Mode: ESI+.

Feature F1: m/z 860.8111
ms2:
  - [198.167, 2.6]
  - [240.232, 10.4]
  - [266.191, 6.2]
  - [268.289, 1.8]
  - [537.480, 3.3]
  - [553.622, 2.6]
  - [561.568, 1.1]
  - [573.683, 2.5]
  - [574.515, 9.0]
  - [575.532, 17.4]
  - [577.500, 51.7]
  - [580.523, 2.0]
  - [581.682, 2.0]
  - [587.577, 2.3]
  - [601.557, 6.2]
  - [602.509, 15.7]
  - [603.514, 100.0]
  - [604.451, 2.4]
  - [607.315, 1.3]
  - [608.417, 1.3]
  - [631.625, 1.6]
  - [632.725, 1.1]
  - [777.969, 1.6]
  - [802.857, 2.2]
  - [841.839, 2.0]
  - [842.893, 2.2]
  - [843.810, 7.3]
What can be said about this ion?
Ion formula probably C55H106NO5+. Much of the strong signal is not assigned to this ion. Eluted at 28.9 min.

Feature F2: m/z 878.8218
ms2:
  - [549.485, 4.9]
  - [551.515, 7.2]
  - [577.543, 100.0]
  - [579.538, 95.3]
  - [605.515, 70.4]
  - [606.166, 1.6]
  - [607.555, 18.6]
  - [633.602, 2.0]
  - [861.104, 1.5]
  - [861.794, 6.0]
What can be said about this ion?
The ion is C55H108NO6+. Eluted at 28.8 min.

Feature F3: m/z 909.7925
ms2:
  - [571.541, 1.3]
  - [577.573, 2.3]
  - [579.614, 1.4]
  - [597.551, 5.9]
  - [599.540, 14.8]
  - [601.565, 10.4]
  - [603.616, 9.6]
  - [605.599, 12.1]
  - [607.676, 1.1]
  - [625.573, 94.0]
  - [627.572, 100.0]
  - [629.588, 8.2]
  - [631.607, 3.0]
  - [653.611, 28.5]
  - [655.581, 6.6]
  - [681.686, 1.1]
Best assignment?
Likely formula C57H106O6 ([M+Na]+, ion C57H106NaO6+). Likely class: Glycerolipids. This scan alone may not settle the call. Eluted at 28.8 min.
Peak assignments: m/z 597.551 C37H73O5+; m/z 599.540 C38H72NaO3+; m/z 627.572 C40H76NaO3+; m/z 629.588 C40H78NaO3+; m/z 653.611 C41H81O5+

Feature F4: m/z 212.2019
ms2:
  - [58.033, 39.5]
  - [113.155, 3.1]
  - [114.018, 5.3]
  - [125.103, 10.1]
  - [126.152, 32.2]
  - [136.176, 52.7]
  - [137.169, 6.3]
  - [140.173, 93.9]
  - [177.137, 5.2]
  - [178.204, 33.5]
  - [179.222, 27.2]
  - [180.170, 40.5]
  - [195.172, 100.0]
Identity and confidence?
Ion formula probably C13H26NO+. Much of the strong signal is not assigned to this ion. Eluted at 28.6 min.

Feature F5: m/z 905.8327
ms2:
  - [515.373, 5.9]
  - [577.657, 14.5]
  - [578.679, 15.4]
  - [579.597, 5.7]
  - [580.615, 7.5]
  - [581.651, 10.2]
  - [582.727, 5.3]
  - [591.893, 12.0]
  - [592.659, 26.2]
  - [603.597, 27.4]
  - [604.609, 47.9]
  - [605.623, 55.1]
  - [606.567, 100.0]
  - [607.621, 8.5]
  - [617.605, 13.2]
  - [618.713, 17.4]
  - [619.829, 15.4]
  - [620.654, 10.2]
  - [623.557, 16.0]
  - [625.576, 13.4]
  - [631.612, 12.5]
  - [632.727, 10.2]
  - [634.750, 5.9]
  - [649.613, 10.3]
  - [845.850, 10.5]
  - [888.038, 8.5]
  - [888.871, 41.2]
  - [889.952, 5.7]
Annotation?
Ion formula probably C56H109N2O6+. This ion alone may not settle the call. Eluted at 28.6 min.

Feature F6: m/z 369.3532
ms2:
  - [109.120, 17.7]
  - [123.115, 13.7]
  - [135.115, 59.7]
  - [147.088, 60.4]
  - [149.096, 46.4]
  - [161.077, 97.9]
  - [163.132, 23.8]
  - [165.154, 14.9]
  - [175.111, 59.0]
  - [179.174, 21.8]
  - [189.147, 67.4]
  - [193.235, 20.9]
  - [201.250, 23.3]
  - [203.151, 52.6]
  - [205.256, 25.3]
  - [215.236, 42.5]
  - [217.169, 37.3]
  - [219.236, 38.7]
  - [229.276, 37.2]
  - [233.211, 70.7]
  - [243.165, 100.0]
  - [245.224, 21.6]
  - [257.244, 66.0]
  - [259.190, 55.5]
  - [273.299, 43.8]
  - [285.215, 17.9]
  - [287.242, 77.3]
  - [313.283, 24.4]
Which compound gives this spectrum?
The ion is C27H45+. This scan alone may not settle the call. Much of the strong signal is not assigned to this ion. Eluted at 28.6 min.

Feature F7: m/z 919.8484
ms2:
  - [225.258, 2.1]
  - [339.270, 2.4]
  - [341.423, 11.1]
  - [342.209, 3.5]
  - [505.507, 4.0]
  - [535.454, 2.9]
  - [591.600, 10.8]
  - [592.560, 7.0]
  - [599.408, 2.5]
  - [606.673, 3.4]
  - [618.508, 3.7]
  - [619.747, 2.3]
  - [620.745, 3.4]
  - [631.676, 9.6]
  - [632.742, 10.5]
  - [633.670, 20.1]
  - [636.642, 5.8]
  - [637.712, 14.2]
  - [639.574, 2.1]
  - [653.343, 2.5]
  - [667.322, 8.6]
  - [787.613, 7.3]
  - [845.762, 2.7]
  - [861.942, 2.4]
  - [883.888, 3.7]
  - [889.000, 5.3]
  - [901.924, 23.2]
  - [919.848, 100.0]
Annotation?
The ion is C57H111N2O6+. This ion alone may not settle the call. Eluted at 28.7 min.

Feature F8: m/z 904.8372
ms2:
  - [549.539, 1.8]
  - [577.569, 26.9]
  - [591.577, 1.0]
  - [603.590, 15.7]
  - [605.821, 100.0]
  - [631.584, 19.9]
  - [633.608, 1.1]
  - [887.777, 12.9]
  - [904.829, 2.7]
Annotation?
Ion formula probably C57H110NO6+. Much of the strong signal is not assigned to this ion. Eluted at 28.6 min.

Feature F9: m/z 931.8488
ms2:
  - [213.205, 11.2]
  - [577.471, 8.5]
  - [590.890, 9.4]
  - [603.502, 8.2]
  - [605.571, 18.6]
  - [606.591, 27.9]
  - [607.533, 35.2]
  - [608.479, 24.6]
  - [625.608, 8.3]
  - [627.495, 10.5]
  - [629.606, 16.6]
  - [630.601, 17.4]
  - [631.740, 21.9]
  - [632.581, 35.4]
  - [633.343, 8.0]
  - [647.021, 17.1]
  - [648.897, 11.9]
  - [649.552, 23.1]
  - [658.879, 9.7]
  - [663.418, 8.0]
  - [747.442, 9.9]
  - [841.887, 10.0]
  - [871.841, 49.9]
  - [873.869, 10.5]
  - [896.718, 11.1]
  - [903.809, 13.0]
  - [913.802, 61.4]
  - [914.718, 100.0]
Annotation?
Ion formula probably C58H111N2O6+. This ion alone may not settle the call. Eluted at 28.5 min.

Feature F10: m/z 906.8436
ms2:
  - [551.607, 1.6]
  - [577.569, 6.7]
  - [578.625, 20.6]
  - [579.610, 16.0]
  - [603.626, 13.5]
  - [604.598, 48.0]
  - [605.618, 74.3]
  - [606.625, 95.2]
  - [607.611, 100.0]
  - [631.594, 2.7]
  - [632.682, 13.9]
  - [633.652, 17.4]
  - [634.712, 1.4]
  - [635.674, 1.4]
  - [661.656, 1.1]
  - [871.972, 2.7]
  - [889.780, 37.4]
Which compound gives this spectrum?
The ion is C57H110NO6+. The selected precursor is its M+2 isotope peak. Eluted at 28.7 min.

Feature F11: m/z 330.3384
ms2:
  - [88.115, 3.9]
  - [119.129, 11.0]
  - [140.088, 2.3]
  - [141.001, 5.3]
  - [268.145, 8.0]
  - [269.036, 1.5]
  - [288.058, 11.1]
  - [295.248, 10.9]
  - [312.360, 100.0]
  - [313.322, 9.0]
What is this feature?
Ion formula probably C20H44NO2+. Much of the strong signal is not assigned to this ion. Eluted at 28.6 min.

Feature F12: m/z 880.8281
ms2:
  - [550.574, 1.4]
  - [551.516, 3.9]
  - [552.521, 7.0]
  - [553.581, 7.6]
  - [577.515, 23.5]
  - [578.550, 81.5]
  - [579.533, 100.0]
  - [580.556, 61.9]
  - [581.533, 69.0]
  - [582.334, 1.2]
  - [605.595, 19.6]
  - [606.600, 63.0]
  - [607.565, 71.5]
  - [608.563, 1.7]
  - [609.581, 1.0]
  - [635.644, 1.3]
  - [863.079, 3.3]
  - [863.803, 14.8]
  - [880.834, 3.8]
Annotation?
The ion is C55H108NO6+. The selected precursor is its M+2 isotope peak. Eluted at 28.7 min.

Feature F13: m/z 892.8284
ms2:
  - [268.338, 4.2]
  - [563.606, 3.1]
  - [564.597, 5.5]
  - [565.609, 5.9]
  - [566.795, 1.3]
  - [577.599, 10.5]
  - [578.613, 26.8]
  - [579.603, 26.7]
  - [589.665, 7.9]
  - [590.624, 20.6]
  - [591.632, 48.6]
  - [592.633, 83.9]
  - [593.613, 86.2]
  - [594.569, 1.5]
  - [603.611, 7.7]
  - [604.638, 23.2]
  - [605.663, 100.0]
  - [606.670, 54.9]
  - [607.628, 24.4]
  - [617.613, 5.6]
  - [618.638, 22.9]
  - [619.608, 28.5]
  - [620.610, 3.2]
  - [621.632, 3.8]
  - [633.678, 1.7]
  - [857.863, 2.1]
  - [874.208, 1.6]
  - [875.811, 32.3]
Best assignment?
The ion is C56H108NO6+. The selected precursor is its M+2 isotope peak. Eluted at 28.5 min.

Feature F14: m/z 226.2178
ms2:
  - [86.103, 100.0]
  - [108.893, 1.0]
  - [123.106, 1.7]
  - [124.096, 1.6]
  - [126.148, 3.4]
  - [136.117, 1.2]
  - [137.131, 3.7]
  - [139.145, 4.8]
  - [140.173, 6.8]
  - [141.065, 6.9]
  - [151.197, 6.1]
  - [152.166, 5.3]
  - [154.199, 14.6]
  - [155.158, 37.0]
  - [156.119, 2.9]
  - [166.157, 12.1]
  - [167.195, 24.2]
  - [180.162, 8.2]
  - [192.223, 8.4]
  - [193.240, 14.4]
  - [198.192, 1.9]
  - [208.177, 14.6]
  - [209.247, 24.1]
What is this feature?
Ion formula probably C14H28NO+. This scan alone may not settle the call. Much of the strong signal is not assigned to this ion. Eluted at 28.6 min.

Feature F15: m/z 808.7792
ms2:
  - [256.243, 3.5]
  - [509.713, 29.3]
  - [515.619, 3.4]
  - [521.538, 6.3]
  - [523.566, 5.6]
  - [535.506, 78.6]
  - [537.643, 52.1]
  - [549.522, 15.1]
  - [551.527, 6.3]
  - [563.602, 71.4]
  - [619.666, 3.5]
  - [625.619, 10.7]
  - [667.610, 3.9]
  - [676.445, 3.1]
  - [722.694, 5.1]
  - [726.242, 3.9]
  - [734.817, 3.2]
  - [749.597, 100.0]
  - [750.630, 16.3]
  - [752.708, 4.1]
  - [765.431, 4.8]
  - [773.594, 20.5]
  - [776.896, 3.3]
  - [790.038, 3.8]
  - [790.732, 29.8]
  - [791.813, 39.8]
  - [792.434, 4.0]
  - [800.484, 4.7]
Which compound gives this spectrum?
Ion formula probably C51H102NO5+. Eluted at 28.6 min.

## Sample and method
Source: Homo sapiens
Instrument: LTQ Orbitrap Velos
Material: cells
Time: 48 h
Treatment: viral protein NSP6 plasmid
Strain: HEK293T
Data set: A global lipid map reveals host dependency factors conserved across SARS-CoV-2 variants
Keywords: SARS-CoV-2, coronavirus, COVID-19, lipidomics, triacylglycerol, lipid droplets
Repository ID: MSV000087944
